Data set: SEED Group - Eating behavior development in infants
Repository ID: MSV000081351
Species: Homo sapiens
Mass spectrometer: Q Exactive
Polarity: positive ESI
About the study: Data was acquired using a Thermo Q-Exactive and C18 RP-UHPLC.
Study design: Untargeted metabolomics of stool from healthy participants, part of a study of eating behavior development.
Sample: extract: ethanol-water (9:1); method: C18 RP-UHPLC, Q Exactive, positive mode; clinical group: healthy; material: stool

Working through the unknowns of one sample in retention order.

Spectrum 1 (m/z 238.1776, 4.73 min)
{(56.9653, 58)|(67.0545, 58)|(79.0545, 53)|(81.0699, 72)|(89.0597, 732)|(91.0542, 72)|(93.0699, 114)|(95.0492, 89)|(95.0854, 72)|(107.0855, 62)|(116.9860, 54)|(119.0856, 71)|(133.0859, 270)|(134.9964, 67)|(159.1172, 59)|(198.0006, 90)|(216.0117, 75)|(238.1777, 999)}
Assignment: Small ions: 89.0597 C4H9O2+.

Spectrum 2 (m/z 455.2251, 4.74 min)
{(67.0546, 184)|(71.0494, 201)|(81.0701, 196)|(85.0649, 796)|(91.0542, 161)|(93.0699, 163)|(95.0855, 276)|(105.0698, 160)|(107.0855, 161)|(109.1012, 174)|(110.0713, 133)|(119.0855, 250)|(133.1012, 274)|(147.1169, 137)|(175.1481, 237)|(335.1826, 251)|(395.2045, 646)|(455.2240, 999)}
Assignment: C21H36NaO9+; most likely C21H36O9 as [M+Na]+. No structure assigned. Confidence 0.77.
Peak formulas, by exact mass: 67.0546 C5H7+; 71.0494 C4H7O+; 81.0701 C6H9+; 85.0649 C5H9O+; 91.0542 C7H7+; 93.0699 C7H9+; 95.0855 C7H11+; 105.0698 C8H9+; 107.0855 C8H11+; 109.1012 C8H13+; 119.0855 C9H11+; 147.1169 C11H15+; 175.1481 C13H19+; 335.1826 C17H28NaO5+; 395.2045 C19H32NaO7+; 455.2240 C21H36NaO9+ precursor

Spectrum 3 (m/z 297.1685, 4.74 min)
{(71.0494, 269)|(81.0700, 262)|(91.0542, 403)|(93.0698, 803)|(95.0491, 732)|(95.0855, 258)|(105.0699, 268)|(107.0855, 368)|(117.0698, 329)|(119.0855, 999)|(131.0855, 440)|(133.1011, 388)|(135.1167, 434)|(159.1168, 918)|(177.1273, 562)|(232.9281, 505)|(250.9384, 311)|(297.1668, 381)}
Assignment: Ion formula probably C16H25O5+. This spectrum alone may not be enough to confirm it. Confidence 0.53.
Peak formulas, by exact mass: 71.0494 C4H7O+; 81.0700 C6H9+; 91.0542 C7H7+; 93.0698 C7H9+; 95.0491 C6H7O+; 95.0855 C7H11+; 105.0699 C8H9+; 107.0855 C8H11+; 117.0698 C9H9+; 119.0855 C9H11+; 131.0855 C10H11+; 135.1167 C10H15+; 159.1168 C12H15+; 177.1273 C12H17O+; 297.1668 C16H25O5+ precursor

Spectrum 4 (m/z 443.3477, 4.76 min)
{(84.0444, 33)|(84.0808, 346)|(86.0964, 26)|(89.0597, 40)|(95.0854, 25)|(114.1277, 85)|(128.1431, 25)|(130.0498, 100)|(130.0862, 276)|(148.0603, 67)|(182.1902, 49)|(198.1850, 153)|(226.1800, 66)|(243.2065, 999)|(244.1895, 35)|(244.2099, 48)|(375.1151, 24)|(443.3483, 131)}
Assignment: C24H47N2O5+; most likely C24H46N2O5 as [M+H]+. No structure assigned. Confidence 0.81.
Possible structures for C24H46N2O5 [M+H]+ (probability): NCCCCC(NC(=O)CCCCCCCCCCCCCCCCC(=O)O)C(=O)O (in silico), p=0.08; 5-amino-2-(19-hydroxynonadecanoylamino)-5-oxopentanoic acid, NC(=O)CCC(NC(=O)CCCCCCCCCCCCCCCCCCO)C(=O)O, p=0.04; none of these, p=0.88
Peak formulas, by exact mass: 84.0808 C5H10N+; 114.1277 C7H16N+; 130.0498 C5H8NO3+; 130.0862 C6H12NO2+; 148.0603 C5H10NO4+; 182.1902 C12H24N+; 198.1850 C12H24NO+; 226.1800 C13H24NO2+; 243.2065 C13H27N2O2+; 443.3483 C24H47N2O5+ precursor

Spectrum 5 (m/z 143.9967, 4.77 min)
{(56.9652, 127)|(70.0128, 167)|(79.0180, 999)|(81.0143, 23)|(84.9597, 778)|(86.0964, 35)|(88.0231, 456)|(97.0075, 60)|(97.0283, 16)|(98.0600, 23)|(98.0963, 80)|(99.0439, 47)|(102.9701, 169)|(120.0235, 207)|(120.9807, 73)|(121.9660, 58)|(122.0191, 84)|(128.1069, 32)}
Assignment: Small ions: 79.0180 C5H3O+.

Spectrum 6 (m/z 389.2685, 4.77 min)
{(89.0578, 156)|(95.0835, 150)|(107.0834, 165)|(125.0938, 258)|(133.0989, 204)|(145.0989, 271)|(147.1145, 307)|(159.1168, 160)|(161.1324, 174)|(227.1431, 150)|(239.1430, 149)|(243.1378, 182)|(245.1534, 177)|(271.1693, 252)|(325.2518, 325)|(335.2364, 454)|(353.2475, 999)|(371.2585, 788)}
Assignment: Composition C24H37O4+; not identified further. Likely class: Steroids and steroid derivatives. This scan alone may not settle the call. Confidence 0.97.
Peak formulas, by exact mass: 159.1168 C12H15+; 161.1324 C12H17+; 227.1431 C16H19O+; 243.1378 C16H19O2+; 245.1534 C16H21O2+; 271.1693 C18H23O2+; 325.2518 C23H33O+; 335.2364 C24H31O+; 353.2475 C24H33O2+; 371.2585 C24H35O3+

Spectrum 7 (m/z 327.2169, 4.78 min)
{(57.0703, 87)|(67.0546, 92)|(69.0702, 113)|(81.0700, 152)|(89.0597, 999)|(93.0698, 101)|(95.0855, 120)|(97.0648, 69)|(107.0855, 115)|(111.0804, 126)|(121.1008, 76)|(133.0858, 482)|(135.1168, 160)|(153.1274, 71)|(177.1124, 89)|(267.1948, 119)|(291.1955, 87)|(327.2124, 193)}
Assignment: Ion formula probably C18H31O5+. This scan alone may not settle the call. Confidence 0.84.
Peak formulas, by exact mass: 57.0703 C4H9+; 67.0546 C5H7+; 69.0702 C5H9+; 81.0700 C6H9+; 93.0698 C7H9+; 95.0855 C7H11+; 97.0648 C6H9O+; 107.0855 C8H11+; 111.0804 C7H11O+; 121.1008 C9H13+; 135.1168 C10H15+; 153.1274 C10H17O+; 267.1948 C16H27O3+; 291.1955 C18H27O3+

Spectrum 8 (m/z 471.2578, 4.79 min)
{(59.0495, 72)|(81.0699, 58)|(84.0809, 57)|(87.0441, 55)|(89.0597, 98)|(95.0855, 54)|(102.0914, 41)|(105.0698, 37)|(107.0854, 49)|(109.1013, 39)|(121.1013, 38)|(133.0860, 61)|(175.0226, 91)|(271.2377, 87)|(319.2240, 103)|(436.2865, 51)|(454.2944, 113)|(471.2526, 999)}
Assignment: Small ions: 121.1013 C9H13+, 109.1013 C8H13+, 107.0854 C8H11+, 105.0698 C8H9+, 102.0914 C5H12NO+, 95.0855 C7H11+, 89.0597 C4H9O2+, 87.0441 C4H7O2+, 84.0809 C5H10N+, 81.0699 C6H9+, 59.0495 C3H7O+.

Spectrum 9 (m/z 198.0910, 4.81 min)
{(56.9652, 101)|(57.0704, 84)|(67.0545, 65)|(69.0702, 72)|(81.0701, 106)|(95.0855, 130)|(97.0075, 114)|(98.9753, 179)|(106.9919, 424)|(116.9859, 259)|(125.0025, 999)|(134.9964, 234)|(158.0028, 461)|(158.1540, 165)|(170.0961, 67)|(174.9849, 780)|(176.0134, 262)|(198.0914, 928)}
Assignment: Likely calcium adduct ion: CaC7H16N3O+. Confidence 0.51.

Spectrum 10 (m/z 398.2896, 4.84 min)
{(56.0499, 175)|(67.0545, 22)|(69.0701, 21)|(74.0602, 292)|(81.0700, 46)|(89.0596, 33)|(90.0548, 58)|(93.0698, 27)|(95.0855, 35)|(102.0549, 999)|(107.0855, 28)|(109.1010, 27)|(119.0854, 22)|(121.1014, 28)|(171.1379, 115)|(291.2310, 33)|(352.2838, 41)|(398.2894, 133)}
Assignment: Tentatively the lipid FA 17:1 amide of glutamic acid (C22H39NO5, [M+H]+). Confidence 0.55.
Peak formulas, by exact mass: 56.0499 C3H6N+; 74.0602 C3H8NO+; 81.0700 C6H9+; 90.0548 C3H8NO2+; 102.0549 C4H8NO2+; 171.1379 C10H19O2+; 352.2838 C21H38NO3+; 398.2894 C22H40NO5+ precursor

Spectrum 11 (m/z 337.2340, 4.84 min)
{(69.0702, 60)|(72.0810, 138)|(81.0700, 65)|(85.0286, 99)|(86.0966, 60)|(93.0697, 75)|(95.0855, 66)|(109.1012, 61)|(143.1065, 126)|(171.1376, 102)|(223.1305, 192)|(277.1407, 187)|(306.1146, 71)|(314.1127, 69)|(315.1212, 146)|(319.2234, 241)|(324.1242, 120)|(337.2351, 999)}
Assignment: Losses from the precursor: H2O to 319.2234. Small ions: 109.1012 C8H13+, 95.0855 C7H11+, 93.0697 C7H9+, 86.0966 C5H12N+, 85.0286 C4H5O2+, 81.0700 C6H9+, 72.0810 C4H10N+, 69.0702 C5H9+.

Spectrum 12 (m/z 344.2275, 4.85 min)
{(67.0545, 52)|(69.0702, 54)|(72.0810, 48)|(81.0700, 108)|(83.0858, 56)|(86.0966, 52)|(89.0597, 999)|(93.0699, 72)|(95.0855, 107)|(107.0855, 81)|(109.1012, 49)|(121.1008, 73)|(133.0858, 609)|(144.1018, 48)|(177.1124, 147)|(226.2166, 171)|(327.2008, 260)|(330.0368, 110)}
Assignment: Likely heptaethylene glycol, OCCOCCOCCOCCOCCOCCOCCO (C14H30O8, [M+NH4]+). Confidence 0.88.
Possible structures for C14H30O8 [M+NH4]+ (probability): heptaethylene glycol, OCCOCCOCCOCCOCCOCCOCCO, p=0.88; none of these, p=0.12
Peak formulas, by exact mass: 67.0545 C5H7+; 69.0702 C5H9+; 81.0700 C6H9+; 83.0858 C6H11+; 89.0597 C4H9O2+ (*CCOCCO); 93.0699 C7H9+; 95.0855 C7H11+; 107.0855 C8H11+; 109.1012 C8H13+; 121.1008 C9H13+; 177.1124 C8H17O4+ (*CCOCCOCCOCCO); 327.2008 C14H31O8+

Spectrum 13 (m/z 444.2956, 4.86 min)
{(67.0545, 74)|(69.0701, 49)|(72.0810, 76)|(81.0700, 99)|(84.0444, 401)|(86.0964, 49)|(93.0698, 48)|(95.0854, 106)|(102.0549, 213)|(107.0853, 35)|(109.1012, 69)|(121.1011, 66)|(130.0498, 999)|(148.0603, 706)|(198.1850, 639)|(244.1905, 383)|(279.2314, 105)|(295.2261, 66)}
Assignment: Tentatively 2-(17-carboxyheptadecanoylamino)pentanedioic acid, O=C(O)CCCCCCCCCCCCCCCCC(=O)NC(CCC(=O)O)C(=O)O or a related isomer (C23H41NO7, [M+H]+). Likely class: Carboxylic acids and derivatives. Confidence 0.52.
Possible structures for C23H41NO7 [M+H]+ (probability): 2-(17-carboxyheptadecanoylamino)pentanedioic acid, O=C(O)CCCCCCCCCCCCCCCCC(=O)NC(CCC(=O)O)C(=O)O, p=0.17; O=C(O)CCC(NC(=O)CCCCCCCC1OC1CCCCCCCCO)C(=O)O (in silico), p=0.05; CCCCCCC(O)CC1OC1CCCCCCCC(=O)NC(CCC(=O)O)C(=O)O (in silico), p=0.04; none of these, p=0.74
Peak formulas, by exact mass: 67.0545 C5H7+; 69.0701 C5H9+; 72.0810 C4H10N+; 81.0700 C6H9+; 84.0444 C4H6NO+; 86.0964 C5H12N+; 93.0698 C7H9+; 95.0854 C7H11+; 102.0549 C4H8NO2+; 109.1012 C8H13+; 121.1011 C9H13+; 130.0498 C5H8NO3+; 148.0603 C5H10NO4+; 198.1850 C12H24NO+; 244.1905 C13H26NO3+; 279.2314 C18H31O2+; 295.2261 C18H31O3+

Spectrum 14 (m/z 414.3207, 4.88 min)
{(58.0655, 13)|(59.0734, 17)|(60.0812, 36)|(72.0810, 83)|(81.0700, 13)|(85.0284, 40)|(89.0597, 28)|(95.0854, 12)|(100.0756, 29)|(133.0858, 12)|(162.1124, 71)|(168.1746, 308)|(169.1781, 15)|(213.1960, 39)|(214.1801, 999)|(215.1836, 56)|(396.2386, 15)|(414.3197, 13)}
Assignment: Formula candidates: C23H44NO5+ (score 0.87, explains 84%). Top candidate: [M+H]+ of C23H43NO5. Under C23H44NO5+: assigned ions: 214.1801 C12H24NO2+, 168.1746 C11H22N+, 162.1124 C7H16NO3+, 72.0810 C4H10N+.

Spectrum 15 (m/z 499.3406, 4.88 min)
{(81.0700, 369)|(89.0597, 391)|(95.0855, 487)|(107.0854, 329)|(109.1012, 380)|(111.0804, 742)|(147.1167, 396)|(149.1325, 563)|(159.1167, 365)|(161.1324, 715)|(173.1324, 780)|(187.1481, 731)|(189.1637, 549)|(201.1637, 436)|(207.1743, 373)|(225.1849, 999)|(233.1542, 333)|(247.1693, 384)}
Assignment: C31H47O5+; most likely C31H46O5 as [M+H]+. No structure assigned. Confidence 0.83.
Peak formulas, by exact mass: 81.0700 C6H9+; 95.0855 C7H11+; 107.0854 C8H11+; 109.1012 C8H13+; 111.0804 C7H11O+; 147.1167 C11H15+; 149.1325 C11H17+; 159.1167 C12H15+; 161.1324 C12H17+; 173.1324 C13H17+; 187.1481 C14H19+; 189.1637 C14H21+; 201.1637 C15H21+; 207.1743 C14H23O+; 225.1849 C14H25O2+; 233.1542 C15H21O2+; 247.1693 C16H23O2+

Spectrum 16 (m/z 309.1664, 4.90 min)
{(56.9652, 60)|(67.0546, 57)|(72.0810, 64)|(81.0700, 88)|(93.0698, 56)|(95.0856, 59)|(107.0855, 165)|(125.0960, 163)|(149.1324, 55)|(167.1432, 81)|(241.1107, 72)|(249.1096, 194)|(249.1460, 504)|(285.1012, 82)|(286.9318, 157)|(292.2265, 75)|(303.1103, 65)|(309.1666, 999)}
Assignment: Ion formula probably C15H26NaO5+. This scan alone may not settle the call. Confidence 0.68.
Peak formulas, by exact mass: 67.0546 C5H7+; 81.0700 C6H9+; 93.0698 C7H9+; 95.0856 C7H11+; 107.0855 C8H11+; 125.0960 C8H13O+; 149.1324 C11H17+; 167.1432 C11H19O+; 249.1096 C12H18NaO4+; 249.1460 C13H22NaO3+; 309.1666 C15H26NaO5+ precursor

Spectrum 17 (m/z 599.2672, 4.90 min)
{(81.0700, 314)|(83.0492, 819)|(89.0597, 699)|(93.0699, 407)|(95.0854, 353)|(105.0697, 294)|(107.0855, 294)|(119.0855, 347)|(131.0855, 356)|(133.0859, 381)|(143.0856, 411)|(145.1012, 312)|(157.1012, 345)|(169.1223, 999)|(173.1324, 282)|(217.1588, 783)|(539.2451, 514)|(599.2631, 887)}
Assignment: Formula candidates: C27H44NaO13+ (score 0.29, explains 100%). Losses from the precursor: C2H4O2 to 539.2451. Small ions: 173.1324 C13H17+, 157.1012 C12H13+, 145.1012 C11H13+, 143.0856 C11H11+, 131.0855 C10H11+, 119.0855 C9H11+, 107.0855 C8H11+, 105.0697 C8H9+, 95.0854 C7H11+, 93.0699 C7H9+, 89.0597 C4H9O2+, 83.0492 C5H7O+, 81.0700 C6H9+.

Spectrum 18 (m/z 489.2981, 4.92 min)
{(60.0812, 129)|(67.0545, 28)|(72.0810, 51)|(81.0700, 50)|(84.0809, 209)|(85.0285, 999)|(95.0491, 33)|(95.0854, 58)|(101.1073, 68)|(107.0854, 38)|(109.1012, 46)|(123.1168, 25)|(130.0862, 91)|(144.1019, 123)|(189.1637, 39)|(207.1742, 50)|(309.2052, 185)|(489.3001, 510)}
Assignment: Formula candidates: C24H45N2O6S+ (score 0.28, explains 100%). Small ions: 144.1019 C7H14NO2+, 130.0862 C6H12NO2+, 101.1073 C5H13N2+, 95.0854 C7H11+, 85.0285 C4H5O2+, 84.0809 C5H10N+, 81.0700 C6H9+, 72.0810 C4H10N+, 60.0812 C3H10N+.

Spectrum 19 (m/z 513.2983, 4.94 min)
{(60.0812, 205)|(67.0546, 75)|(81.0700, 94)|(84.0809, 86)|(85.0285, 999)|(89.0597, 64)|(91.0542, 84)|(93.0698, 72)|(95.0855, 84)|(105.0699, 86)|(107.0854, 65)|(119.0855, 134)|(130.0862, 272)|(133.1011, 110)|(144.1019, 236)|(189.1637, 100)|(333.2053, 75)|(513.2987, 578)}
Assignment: Formula candidates: C26H45N2O6S+ (score 0.40, explains 100%). Small ions: 119.0855 C9H11+, 107.0854 C8H11+, 105.0699 C8H9+, 95.0855 C7H11+, 93.0698 C7H9+, 91.0542 C7H7+, 89.0597 C4H9O2+, 85.0285 C4H5O2+, 84.0809 C5H10N+, 81.0700 C6H9+, 67.0546 C5H7+, 60.0812 C3H10N+.

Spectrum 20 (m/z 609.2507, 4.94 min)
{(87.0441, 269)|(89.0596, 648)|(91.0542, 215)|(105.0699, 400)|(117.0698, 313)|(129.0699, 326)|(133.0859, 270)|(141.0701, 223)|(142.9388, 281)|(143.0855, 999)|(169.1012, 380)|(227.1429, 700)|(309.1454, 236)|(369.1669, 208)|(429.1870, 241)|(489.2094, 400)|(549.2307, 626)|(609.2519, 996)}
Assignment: C28H42NaO13+; most likely C28H42O13 as [M+Na]+. No structure assigned. Confidence 0.83.
Peak formulas, by exact mass: 87.0441 C4H7O2+; 89.0596 C4H9O2+; 91.0542 C7H7+; 105.0699 C8H9+; 117.0698 C9H9+; 129.0699 C10H9+; 141.0701 C11H9+; 143.0855 C11H11+; 169.1012 C13H13+; 227.1429 C16H19O+; 309.1454 C18H22NaO3+; 369.1669 C20H26NaO5+; 429.1870 C22H30NaO7+; 549.2307 C26H38NaO11+; 609.2519 C28H42NaO13+ precursor

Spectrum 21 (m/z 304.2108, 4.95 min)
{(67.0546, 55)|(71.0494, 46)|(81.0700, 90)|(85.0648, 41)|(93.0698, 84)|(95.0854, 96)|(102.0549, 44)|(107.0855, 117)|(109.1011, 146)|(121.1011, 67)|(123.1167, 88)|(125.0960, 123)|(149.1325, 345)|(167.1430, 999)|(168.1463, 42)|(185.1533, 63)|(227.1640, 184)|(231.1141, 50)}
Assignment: C15H30NO5+; most likely C15H26O5 as [M+NH4]+. No structure assigned. Confidence 0.81.
Peak formulas, by exact mass: 67.0546 C5H7+; 71.0494 C4H7O+; 81.0700 C6H9+; 85.0648 C5H9O+; 93.0698 C7H9+; 95.0854 C7H11+; 107.0855 C8H11+; 109.1011 C8H13+; 121.1011 C9H13+; 123.1167 C9H15+; 125.0960 C8H13O+; 149.1325 C11H17+; 167.1430 C11H19O+; 185.1533 C11H21O2+; 227.1640 C13H23O3+

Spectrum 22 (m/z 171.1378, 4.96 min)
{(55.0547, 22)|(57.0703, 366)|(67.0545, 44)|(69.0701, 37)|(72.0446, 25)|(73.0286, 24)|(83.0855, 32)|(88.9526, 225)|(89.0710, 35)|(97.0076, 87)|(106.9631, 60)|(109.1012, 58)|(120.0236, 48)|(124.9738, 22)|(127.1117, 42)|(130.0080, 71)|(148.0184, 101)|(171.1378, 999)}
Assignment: Tentatively 2-hydroxyethyl octanoate, CCCCCCCC(=O)OCCO or a related isomer (C10H20O3, [M+H-H2O]+).

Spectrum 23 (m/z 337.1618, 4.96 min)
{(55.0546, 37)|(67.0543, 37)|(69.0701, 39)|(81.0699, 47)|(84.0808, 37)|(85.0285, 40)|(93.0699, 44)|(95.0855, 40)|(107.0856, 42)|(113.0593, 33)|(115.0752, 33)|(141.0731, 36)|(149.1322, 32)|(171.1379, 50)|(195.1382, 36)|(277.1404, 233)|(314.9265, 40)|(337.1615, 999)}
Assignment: Losses from the precursor: C2H4O2 to 277.1404. Small ions: 149.1322 C11H17+, 107.0856 C8H11+, 95.0855 C7H11+, 93.0699 C7H9+, 85.0285 C4H5O2+, 84.0808 C5H10N+, 81.0699 C6H9+, 69.0701 C5H9+, 67.0543 C5H7+, 55.0546 C4H7+.

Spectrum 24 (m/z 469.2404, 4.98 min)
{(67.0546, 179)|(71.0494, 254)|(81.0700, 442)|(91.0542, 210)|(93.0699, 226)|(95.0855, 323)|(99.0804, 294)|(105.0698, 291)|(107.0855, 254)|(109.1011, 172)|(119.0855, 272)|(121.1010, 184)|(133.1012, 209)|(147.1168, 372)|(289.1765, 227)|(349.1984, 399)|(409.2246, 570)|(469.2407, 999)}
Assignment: Losses from the precursor: C6H12O6 to 289.1765. Small ions: 147.1168 C11H15+, 121.1010 C9H13+, 119.0855 C9H11+, 109.1011 C8H13+, 107.0855 C8H11+, 105.0698 C8H9+, 95.0855 C7H11+, 93.0699 C7H9+, 91.0542 C7H7+, 81.0700 C6H9+, 71.0494 C4H7O+, 67.0546 C5H7+.

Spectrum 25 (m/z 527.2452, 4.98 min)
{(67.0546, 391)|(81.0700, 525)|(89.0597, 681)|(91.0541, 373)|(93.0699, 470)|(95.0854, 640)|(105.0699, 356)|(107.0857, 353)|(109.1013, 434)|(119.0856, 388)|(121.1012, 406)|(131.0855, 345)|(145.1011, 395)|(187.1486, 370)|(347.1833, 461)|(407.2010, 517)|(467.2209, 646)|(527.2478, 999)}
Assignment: Formula candidates: C21H39N2O13+ (score 0.14, explains 100%). Losses from the precursor: C6H12O6 to 347.1833. Small ions: 145.1011 C11H13+, 131.0855 C10H11+, 121.1012 C9H13+, 119.0856 C9H11+, 109.1013 C8H13+, 107.0857 C8H11+, 105.0699 C8H9+, 95.0854 C7H11+, 93.0699 C7H9+, 91.0541 C7H7+, 89.0597 C4H9O2+, 81.0700 C6H9+, 67.0546 C5H7+.
